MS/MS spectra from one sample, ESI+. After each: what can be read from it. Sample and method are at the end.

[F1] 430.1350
85.029:20 "C4H5O2+"
99.044:22 "C5H7O2+"
285.076:24 "C16H13O5+"
285.113:23 "C17H17O4+"
303.087:38 "C16H15O6+"
313.072:20 "C17H13O6+"
331.082:53 "C17H15O7+"
331.118:42
349.092:61 "C17H17O8+"
349.129:37
359.076:23 "C18H15O8+"
359.114:29
367.102:47 "C17H19O9+"
377.083:65
377.130:51
395.093:100
395.137:41
413.103:37
Interpretation: Likely formula C18H20O11 ([M+NH4]+, ion C18H24NO11+). (p = 0.97). Observed at 72 s.

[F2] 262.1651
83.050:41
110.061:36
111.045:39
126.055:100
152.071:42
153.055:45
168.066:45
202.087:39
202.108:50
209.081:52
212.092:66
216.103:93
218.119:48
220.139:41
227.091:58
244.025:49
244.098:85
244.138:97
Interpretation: The ion is C12H24NO5+. This scan alone may not settle the call. Observed at 71 s.

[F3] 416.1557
99.044:29 "C5H7O2+"
111.044:32 "C6H7O2+"
141.055:37 "C7H9O3+"
159.065:44 "C7H11O4+"
271.097:31 "C16H15O4+"
289.108:32 "C16H17O5+"
299.091:32 "C17H15O5+"
317.102:69 "C17H17O6+"
335.076:48 "C16H15O8+"
335.113:68 "C17H19O7+"
345.097:50 "C18H17O7+"
353.084:34
363.070:44
363.108:75 "C18H19O8+"
381.082:67
381.120:100
399.093:35
399.140:31
Interpretation: Likely formula C18H22O10 ([M+NH4]+, ion C18H26NO10+). (p = 0.98). Observed at 77 s.

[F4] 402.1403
81.034:31 "C5H5O+"
101.060:45 "C5H9O2+"
111.044:96 "C6H7O2+"
112.047:33
113.060:23 "C6H9O2+"
129.055:100 "C6H9O3+"
130.058:38
147.065:52 "C6H11O4+"
183.102:24 "C10H15O3+"
184.106:23
191.092:44 "C8H15O5+"
201.112:81 "C10H17O4+"
202.116:86
303.087:27 "C16H15O6+"
321.098:35
349.094:39
367.105:55
385.114:25 "C17H21O10+"
Interpretation: Likely formula C17H20O10 ([M+NH4]+, ion C17H24NO10+). (p = 0.89). Observed at 71 s.

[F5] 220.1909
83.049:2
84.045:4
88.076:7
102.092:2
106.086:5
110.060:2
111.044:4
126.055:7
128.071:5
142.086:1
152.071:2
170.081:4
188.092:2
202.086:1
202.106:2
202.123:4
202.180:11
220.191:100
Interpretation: The ion is C11H26NO3+. Observed at 78 s.

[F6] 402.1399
81.034:21 "C5H5O+"
101.060:61 "C5H9O2+"
111.044:97 "C6H7O2+"
112.047:40
129.055:100 "C6H9O3+"
130.058:43
147.065:54 "C6H11O4+"
148.069:21
183.102:35 "C10H15O3+"
184.105:30
191.091:30 "C8H15O5+"
201.112:90 "C10H17O4+"
202.116:94
303.087:25 "C16H15O6+"
321.097:39 "C16H17O7+"
349.092:41 "C17H17O8+"
367.103:55 "C17H19O9+"
385.114:33 "C17H21O10+"
Interpretation: Likely formula C17H20O10 ([M+NH4]+, ion C17H24NO10+). (p = 0.89). Observed at 77 s.

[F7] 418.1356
83.049:5 "C5H7O+"
101.060:21 "C5H9O2+"
111.044:47 "C6H7O2+"
129.055:54 "C6H9O3+"
147.065:28 "C6H11O4+"
183.102:25 "C10H15O3+"
201.112:100 "C10H17O4+"
255.159:6 "C14H23O4+"
291.087:1
311.149:3
319.081:1
329.160:11
337.091:2
347.172:1
365.084:2
383.095:2
383.207:2
401.217:28
Interpretation: Likely formula C17H20O11 ([M+NH4]+, ion C17H24NO11+). This scan alone may not settle the call. (p = 0.83). Observed at 76 s.

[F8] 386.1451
85.029:43 "C4H5O2+"
99.044:53 "C5H7O2+"
111.044:42 "C6H7O2+"
127.039:30 "C6H7O3+"
159.065:32 "C7H11O4+"
215.107:27 "C14H15O2+"
241.086:33 "C15H13O3+"
259.097:30 "C15H15O4+"
287.092:48 "C16H15O5+"
305.103:57 "C16H17O6+"
315.087:25 "C17H15O6+"
323.116:26
333.098:83 "C17H17O7+"
350.088:32
351.072:36
351.110:100
368.099:25
369.123:76
Interpretation: Likely formula C17H20O9 ([M+NH4]+, ion C17H24NO9+). (p = 0.95). Observed at 76 s.

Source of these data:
Source given for the study: environmental samples
Acquired on: Q Exactive
Study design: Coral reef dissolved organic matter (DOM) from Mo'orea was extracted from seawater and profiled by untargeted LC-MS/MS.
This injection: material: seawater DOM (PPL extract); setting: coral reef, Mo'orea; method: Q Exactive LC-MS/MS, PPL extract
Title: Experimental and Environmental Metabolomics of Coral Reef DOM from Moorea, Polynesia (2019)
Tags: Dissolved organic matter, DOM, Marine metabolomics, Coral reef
